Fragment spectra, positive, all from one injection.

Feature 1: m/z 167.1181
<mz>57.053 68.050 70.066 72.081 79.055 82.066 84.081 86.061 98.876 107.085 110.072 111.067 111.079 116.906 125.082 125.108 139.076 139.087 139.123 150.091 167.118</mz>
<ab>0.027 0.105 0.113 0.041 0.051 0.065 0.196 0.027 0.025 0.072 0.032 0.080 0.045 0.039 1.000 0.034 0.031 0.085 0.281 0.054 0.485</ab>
The ion is C9H15N2O+. Elutes at 0.4 min.

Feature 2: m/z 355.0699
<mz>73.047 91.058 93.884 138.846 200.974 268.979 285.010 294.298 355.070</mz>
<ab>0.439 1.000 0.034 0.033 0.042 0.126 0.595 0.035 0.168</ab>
Reads as siloxane background ion. (p = 0.95). Elutes at 0.5 min.

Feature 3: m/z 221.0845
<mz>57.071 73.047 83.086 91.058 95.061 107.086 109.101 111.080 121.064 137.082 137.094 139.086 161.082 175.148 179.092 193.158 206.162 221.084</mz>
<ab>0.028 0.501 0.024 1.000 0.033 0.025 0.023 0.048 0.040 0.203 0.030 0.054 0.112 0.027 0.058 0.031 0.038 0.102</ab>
Reads as metal adduct ion. (p = 0.97). Elutes at 0.3 min.

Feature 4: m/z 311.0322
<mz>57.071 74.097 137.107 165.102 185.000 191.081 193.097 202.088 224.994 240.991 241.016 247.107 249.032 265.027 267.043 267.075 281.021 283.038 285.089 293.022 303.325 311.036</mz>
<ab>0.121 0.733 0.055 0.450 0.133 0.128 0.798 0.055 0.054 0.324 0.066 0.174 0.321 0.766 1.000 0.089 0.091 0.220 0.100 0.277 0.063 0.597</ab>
Precursor loses H2O to 293.022, CO to 283.038, CO2 to 267.043, CH2O2 to 265.027. Elutes at 0.6 min.

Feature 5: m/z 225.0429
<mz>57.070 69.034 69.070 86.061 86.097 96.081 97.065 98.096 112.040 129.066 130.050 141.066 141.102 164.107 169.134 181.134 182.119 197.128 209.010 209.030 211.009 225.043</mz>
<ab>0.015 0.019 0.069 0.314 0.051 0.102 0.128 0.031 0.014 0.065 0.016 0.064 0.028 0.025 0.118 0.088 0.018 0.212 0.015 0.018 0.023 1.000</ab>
By mass alone: 97.065 C6H9O+, 86.061 C4H8NO+, 69.070 C5H9+, 69.034 C4H5O+. Elutes at 0.5 min.

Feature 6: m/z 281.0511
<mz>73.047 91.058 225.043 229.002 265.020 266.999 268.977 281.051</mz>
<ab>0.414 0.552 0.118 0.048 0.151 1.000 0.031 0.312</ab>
Reads as siloxane background ion. (p = 0.95). Elutes at 0.3 min.

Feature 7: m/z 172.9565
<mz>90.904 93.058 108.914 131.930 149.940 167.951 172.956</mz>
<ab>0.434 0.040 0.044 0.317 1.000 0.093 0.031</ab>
Reads as inorganic or metal-containing ion. (p = 0.80). Elutes at 0.7 min.

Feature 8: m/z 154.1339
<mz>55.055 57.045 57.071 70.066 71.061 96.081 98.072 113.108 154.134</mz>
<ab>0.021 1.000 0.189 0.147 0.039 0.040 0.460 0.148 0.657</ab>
<ion>"" "C2H5N2+ (C6H11N lost)" "C4H9+ (C4H7N3 lost)" "C4H8N+ (C4H8N2 lost)" "" "C6H10N+ (C2H6N2 lost)" "C4H8N3+ (C4H8 lost)" "C6H13N2+ (C2H3N lost)" "precursor"</ion>
Ion C8H16N3+, likely [M+H]+ of C8H15N3; structure open. (p = 0.90). Elutes at 0.3 min.

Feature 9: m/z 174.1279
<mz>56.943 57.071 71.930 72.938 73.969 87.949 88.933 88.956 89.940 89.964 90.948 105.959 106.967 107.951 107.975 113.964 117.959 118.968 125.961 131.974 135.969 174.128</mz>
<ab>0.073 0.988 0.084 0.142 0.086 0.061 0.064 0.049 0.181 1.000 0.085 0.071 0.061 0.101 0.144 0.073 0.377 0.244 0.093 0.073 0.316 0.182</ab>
Tentative composition C12H16N+. Some main peaks are unassigned, so the spectrum may be mixed. Elutes at 0.5 min.

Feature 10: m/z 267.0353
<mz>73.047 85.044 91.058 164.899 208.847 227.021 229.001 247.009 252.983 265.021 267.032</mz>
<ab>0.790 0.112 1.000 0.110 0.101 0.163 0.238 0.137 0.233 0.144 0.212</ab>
Reads as iron adduct ion (FeC8H19O4S+). A better scan would help confirm this. (p = 0.79). Elutes at 0.3 min.

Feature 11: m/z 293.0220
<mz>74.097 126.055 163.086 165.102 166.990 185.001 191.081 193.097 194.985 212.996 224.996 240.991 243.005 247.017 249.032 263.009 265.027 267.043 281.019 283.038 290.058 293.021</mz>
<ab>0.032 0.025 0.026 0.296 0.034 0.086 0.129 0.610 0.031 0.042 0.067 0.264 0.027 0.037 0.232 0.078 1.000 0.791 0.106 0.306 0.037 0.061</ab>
Reads as calcium adduct ion (CaC8H14N2O5Cl+). (p = 0.57). Elutes at 0.6 min.

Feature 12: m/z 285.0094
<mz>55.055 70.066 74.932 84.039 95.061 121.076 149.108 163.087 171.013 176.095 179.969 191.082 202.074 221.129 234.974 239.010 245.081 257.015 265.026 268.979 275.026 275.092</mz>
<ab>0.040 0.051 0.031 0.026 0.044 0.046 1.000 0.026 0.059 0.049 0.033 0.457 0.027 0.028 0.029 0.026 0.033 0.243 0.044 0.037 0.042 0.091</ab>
Precursor loses CO to 257.015. Elutes at 0.6 min.

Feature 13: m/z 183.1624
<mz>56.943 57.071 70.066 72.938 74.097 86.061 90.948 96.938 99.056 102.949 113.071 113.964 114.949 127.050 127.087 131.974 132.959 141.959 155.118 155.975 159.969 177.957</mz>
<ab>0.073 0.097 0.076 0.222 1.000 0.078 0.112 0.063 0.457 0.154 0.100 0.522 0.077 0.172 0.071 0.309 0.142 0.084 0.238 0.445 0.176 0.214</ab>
Unassigned. Elutes at 0.6 min.

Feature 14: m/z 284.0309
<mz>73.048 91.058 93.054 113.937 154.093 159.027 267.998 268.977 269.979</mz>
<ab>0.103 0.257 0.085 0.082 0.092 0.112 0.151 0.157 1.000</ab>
Reads as inorganic or metal-containing ion. A better scan would help confirm this. (p = 0.72). Elutes at 0.5 min.

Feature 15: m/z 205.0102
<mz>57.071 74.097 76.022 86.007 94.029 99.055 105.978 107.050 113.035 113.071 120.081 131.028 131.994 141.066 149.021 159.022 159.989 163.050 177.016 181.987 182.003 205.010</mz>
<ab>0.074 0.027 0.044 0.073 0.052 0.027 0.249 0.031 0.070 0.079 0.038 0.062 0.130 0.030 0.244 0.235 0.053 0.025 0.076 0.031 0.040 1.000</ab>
<ion>"C4H9+" "" "C2H6NS+" "C3H4NS+" "C5H4NO+" "C4H7N2O+" "C2H4NS2+ (C4H5NO2 lost)" "" "C4H5N2O2+ (C2H4S2 lost)" "C5H9N2O+ (COS2 lost)" "" "C4H7N2OS+ (C2H2OS lost)" "C4H6NS2+ (C2H3NO2 lost)" "C6H9N2O2+ (S2 lost)" "C4H9N2S2+ (C2O2 lost)" "C5H7N2O2S+ (CH2S lost)" "C5H6NOS2+ (CH3NO lost)" "" "C5H9N2OS2+ (CO lost)" "" "" "precursor"</ion>
Tentative composition C6H9N2O2S2+. (p = 0.52). Elutes at 0.6 min.
Candidates for C6H8N2O2S2 [M+H]+, with the chance of each: 35% 3,4-dithia-7,9-diazabicyclo[4.2.2]decane-8,10-dione, O=C1NC2CSSCC1NC2=O; 65% other

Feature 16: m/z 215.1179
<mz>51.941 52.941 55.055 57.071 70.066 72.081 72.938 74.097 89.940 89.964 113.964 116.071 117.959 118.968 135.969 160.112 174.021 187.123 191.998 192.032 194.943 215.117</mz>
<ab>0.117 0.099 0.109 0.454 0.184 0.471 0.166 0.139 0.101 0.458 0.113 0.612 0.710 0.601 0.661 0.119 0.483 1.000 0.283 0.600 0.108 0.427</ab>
The ion is C13H15N2O+. A better scan would help confirm this. Some main peaks are unassigned, so the spectrum may be mixed. Elutes at 0.5 min.

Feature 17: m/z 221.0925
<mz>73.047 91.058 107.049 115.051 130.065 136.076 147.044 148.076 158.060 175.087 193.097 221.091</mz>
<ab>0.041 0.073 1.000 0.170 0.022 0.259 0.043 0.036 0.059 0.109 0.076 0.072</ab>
<ion>"" "" "C7H7O+" "C4H7N2O2+" "" "C8H10NO+ (C3H3NO2 lost)" "C9H7O2+ (C2H6N2O lost)" "" "C10H8NO+ (CH5NO2 lost)" "C10H11N2O+ (CH2O2 lost)" "C10H13N2O2+ (CO lost)" "precursor"</ion>
[M+H]+ of C11H12N2O3; probably O=C1CNC(=O)C(Cc2ccc(O)cc2)N1 or a near isomer. Class: Carboxylic acids and derivatives. (p = 0.71). Elutes at 0.6 min.
Candidates for C11H12N2O3 [M+H]+, with the chance of each: 71% O=C1CNC(=O)C(Cc2ccc(O)cc2)N1; 3% 5-[(4-hydroxyphenyl)methyl]-1,3-diazinane-2,4-dione, O=C1NCC(Cc2ccc(O)cc2)C(=O)N1; 26% other

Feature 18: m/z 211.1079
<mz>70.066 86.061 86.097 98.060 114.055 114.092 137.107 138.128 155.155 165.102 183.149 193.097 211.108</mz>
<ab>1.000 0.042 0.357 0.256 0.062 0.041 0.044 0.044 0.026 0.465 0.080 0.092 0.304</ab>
<ion>"C4H8N+" "C4H8NO+" "C5H12N+" "C5H8NO+" "C5H8NO2+ (C5H7NO lost)" "C6H12NO+ (C4H3NO2 lost)" "C8H13N2+ (C2H2O3 lost)" "" "" "C9H13N2O+ (CH2O2 lost)" "" "C10H13N2O2+ (H2O lost)" "precursor"</ion>
Ion C10H15N2O3+, likely [M+H]+ of C10H14N2O3; structure open. Class: Carboxylic acids and derivatives. (p = 0.86). Elutes at 0.6 min.
Candidates for C10H14N2O3 [M+H]+, with the chance of each: 21% Pelopurin A, O=C1C2CCCN2C(=O)C2(O)CCCN12; 3% O=C1C2C(O)CCN2C(=O)C2CCCN12 (in silico); 76% other

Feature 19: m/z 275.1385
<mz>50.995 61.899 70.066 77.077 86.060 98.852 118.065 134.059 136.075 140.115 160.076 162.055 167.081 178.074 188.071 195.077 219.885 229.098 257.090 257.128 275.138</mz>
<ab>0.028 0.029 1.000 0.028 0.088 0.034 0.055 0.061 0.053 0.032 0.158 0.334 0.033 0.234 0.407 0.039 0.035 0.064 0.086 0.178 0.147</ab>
<ion>"" "" "C4H8N+" "" "C4H8NO+" "" "C8H8N+" "C8H8NO+" "C8H10NO+" "" "C10H10NO+" "C9H8NO2+" "" "C9H10N2O2+•" "C11H10NO2+ (C4H9NO lost)" "" "" "C13H13N2O2+ (C2H6O lost)" "" "" "precursor"</ion>
Tentative composition C15H19N2O3+. (p = 0.71). Elutes at 0.6 min.

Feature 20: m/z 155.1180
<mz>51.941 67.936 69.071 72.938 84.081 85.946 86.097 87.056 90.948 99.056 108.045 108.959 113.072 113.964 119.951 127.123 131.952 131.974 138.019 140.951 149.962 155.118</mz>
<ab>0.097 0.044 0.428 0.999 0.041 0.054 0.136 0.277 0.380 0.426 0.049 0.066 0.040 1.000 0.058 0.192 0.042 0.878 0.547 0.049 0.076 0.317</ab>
The ion is C8H15N2O+. A better scan would help confirm this. Some main peaks are unassigned, so the spectrum may be mixed. Elutes at 0.7 min.

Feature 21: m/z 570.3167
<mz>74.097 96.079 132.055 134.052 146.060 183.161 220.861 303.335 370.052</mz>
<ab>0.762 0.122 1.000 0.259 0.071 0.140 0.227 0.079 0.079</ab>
Tentative formulas, best first: C27H50NNaO8P+ (56% of fragment height). By mass alone: 146.060 C9H8NO+, 74.097 C4H12N+. Elutes at 0.7 min.

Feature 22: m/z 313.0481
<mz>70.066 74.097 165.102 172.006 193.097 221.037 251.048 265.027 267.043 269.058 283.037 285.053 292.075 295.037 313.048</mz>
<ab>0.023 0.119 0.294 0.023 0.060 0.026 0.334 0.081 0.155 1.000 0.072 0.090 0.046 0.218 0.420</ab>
Precursor loses H2O to 295.037, CO2 to 269.058, CH2O2 to 267.043. Elutes at 0.8 min.

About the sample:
Sample origin: Bacillus subtilis
Sample metadata: treatment: untreated control
Title: ChemProp2-Xenobiotic Metabolism
Keywords: xenobiotic, sulfamethoxazole, sulfadimethoxine, asulam
